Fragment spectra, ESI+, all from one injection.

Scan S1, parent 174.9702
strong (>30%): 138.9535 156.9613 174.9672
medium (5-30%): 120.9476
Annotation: Likely inorganic or metal-containing ion. Estimated probability 0.80. Retention time: 1.9 min.

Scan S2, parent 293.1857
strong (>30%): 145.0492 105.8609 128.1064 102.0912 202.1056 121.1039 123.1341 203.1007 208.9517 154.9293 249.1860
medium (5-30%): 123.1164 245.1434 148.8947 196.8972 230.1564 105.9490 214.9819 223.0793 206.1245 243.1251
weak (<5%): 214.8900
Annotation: Best ion formula, uncertain: C16H25N2O3+. A better scan would help confirm this. Much of the strong signal is not assigned to this ion. Retention time: 3.0 min.

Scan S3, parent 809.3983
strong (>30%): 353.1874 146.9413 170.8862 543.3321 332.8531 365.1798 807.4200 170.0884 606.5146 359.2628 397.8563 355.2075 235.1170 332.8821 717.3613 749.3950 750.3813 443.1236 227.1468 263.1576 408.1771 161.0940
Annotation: Tentatively COc1ccccc1N1CCN(CCCCN2C(=O)c3ccccc3C2=O)CC1 or a related isomer (C23H27N3O3, [2M+Na]+). Another ion of the same compound would help confirm this. Estimated probability 0.53. Retention time: 3.7 min.

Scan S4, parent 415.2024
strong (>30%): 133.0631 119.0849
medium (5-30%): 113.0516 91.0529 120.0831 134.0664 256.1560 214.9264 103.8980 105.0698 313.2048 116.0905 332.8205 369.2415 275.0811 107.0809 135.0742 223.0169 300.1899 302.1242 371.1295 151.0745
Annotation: Best ion formula, uncertain: C26H27N2O3+. A better scan would help confirm this. Estimated probability 0.76. Retention time: 5.5 min.
Fragment ions: 275.0811: C17H11N2O2+ (C9H16O lost) | 151.0745: C9H11O2+ | 135.0742: C4H11N2O3+ | 133.0631: C9H9O+ | 119.0849: C9H11+ | 107.0809: C3H11N2O2+ | 105.0698: C8H9+ | 91.0529: C7H7+

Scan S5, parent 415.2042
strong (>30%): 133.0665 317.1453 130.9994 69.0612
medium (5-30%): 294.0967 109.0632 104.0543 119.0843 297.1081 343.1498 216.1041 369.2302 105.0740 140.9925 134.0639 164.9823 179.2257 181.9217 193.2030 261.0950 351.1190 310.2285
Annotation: Best ion formula, uncertain: C26H27N2O3+. A better scan would help confirm this. Much of the strong signal is not assigned to this ion. Retention time: 5.5 min.

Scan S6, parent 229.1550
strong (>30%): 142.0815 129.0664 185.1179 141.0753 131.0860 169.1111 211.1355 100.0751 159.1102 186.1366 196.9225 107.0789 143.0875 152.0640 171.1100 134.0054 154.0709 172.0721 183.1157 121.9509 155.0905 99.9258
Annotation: Best ion formula, uncertain: C11H21N2O3+. This spectrum alone may not be enough to confirm it. Much of the strong signal is not assigned to this ion. Retention time: 5.6 min.

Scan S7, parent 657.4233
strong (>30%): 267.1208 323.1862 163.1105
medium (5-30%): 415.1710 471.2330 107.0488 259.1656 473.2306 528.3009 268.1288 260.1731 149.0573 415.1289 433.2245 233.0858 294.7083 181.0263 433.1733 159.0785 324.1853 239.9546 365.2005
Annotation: Best ion formula, uncertain: C31H57N6O9+. This spectrum alone may not be enough to confirm it. Estimated probability 0.72. Retention time: 7.0 min.
Fragment ions: 473.2306: C19H33N6O8+ (C12H24O lost) | 471.2330: C22H35N2O9+ (C9H22N4 lost) | 433.2245: C18H33N4O8+ | 415.1710: C18H27N2O9+ | 365.2005: C14H29N4O7+ | 324.1853: C11H26N5O6+ | 268.1288: C12H18N3O4+ | 163.1105: C11H15O+ | 107.0488: C7H7O+

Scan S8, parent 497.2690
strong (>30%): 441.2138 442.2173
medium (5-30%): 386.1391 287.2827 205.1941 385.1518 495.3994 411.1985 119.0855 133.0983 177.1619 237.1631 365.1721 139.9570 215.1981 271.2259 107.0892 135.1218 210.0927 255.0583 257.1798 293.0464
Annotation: Best ion formula, uncertain: C28H42NaO4S+. Retention time: 7.6 min.

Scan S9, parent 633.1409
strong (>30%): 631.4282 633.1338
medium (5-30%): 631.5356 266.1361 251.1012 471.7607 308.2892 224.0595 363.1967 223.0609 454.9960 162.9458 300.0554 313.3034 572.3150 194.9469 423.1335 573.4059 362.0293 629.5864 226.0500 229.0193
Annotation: Best ion formula, uncertain: C27H30NaO16+. Another ion of the same compound would help confirm this. Much of the strong signal is not assigned to this ion. Retention time: 7.7 min.

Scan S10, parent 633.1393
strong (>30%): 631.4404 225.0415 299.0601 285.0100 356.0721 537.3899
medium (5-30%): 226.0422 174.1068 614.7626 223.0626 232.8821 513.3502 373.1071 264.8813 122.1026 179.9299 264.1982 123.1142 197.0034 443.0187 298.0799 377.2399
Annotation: Best ion formula, uncertain: C27H30NaO16+. Another ion of the same compound would help confirm this. Retention time: 7.7 min.

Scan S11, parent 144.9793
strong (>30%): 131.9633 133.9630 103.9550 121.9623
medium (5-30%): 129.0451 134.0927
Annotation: Likely inorganic or metal-containing ion. Estimated probability 0.80. Retention time: 8.1 min.

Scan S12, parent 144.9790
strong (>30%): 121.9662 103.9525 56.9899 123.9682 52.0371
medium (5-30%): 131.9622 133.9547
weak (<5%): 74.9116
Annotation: Likely inorganic or metal-containing ion. A better scan would help confirm this. Estimated probability 0.77. Retention time: 8.3 min.

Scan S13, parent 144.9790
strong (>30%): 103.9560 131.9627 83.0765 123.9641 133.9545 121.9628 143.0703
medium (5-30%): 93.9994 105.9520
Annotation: Likely inorganic or metal-containing ion. Estimated probability 0.80. Retention time: 8.3 min.

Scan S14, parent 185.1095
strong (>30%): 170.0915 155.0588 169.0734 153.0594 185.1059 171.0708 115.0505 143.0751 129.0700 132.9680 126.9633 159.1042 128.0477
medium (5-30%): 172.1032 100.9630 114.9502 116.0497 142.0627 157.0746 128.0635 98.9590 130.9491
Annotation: Best ion formula, uncertain: C12H13N2+. A better scan would help confirm this. Much of the strong signal is not assigned to this ion. Retention time: 8.4 min.

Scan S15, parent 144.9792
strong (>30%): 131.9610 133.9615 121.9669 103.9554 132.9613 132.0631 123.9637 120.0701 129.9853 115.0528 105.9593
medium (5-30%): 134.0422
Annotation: Likely inorganic or metal-containing ion. Estimated probability 0.80. Retention time: 8.7 min.

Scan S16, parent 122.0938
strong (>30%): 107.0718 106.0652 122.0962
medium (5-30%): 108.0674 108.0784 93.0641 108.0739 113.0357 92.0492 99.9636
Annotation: C8H12N+; most likely C8H11N as [M+H]+. No structure assigned. Estimated probability 0.85. Retention time: 8.8 min.
Structure candidates for C8H11N [M+H]+, most likely first: N,N-Dimethylaniline, CN(C)c1ccccc1, p=32% | 2,4,6-Trimethylpyridine, Cc1cc(C)nc(C)c1, p=6% | none of these, p=62%
Fragment ions: 122.0962: C8H12N+ (precursor) | 106.0652: C7H8N+ (CH4 lost) | 92.0492: C6H6N+ (C2H6 lost)

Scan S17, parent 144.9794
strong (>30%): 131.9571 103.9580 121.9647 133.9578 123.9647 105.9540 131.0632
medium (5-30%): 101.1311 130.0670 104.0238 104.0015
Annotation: Likely inorganic or metal-containing ion. Estimated probability 0.80. Retention time: 9.0 min.

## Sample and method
Acquired on: maXis
Preparation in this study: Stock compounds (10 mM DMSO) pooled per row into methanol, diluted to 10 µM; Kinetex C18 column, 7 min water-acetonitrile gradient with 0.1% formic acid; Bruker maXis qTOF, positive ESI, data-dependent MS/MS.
Extract: methanol
Dose: 10 µM
Run type: standard
Title: NIH Pharmacologically Active Library
